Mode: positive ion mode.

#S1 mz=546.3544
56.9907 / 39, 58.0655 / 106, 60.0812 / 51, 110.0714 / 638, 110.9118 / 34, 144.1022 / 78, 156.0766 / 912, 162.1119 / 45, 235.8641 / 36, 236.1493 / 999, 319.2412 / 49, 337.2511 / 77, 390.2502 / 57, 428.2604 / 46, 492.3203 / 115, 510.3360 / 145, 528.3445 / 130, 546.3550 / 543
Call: Likely formula C30H47N3O6 ([M+H]+, ion C30H48N3O6+). This scan alone may not settle the call. RT 4.0 min.
Chance of each structure for C30H47N3O6 [M+H]+: 10% His-CA, CC(CCC(=O)NC(Cc1cnc[nH]1)C(=O)O)C1CCC2C3C(O)CC4CC(O)CCC4(C)C3CC(O)C12C; 5% His-bMCA, CC(CCC(=O)NC(Cc1cnc[nH]1)C(=O)O)C1CCC2C3C(O)C(O)C4CC(O)CCC4(C)C3CCC12C (in silico); 85% none of these
Fragment ions: 58.0655 = C3H8N+; 60.0812 = C3H10N+; 110.0714 = C5H8N3+; 144.1022 = C7H14NO2+; 156.0766 = C6H10N3O2+; 162.1119 = C7H16NO3+; 236.1493 = C10H22NO5+; 319.2412 = C24H31+; 492.3203 = C30H42N3O3+ (loss of 3 H2O); 546.3550 = C30H48N3O6+ (precursor)

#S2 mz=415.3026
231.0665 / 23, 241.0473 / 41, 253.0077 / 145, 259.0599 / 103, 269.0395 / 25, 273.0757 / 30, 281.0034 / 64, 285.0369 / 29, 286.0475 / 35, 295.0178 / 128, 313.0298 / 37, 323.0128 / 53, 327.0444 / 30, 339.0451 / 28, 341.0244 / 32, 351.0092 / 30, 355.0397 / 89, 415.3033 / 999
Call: No confident formula. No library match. RT 4.0 min.

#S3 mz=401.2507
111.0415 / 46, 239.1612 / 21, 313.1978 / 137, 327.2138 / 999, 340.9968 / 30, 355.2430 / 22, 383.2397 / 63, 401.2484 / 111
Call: Tentative composition C19H38NaO7+. RT 4.1 min.
Fragment ions: 111.0415 = C4H8NaO2+; 313.1978 = C15H30NaO5+ (loss of C4H8O2); 327.2138 = C16H32NaO5+ (loss of C3H6O2); 383.2397 = C19H36NaO6+ (loss of H2O); 401.2484 = C19H38NaO7+ (precursor)

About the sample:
Source given for the study: environmental samples
MS platform: Q Exactive
Preparation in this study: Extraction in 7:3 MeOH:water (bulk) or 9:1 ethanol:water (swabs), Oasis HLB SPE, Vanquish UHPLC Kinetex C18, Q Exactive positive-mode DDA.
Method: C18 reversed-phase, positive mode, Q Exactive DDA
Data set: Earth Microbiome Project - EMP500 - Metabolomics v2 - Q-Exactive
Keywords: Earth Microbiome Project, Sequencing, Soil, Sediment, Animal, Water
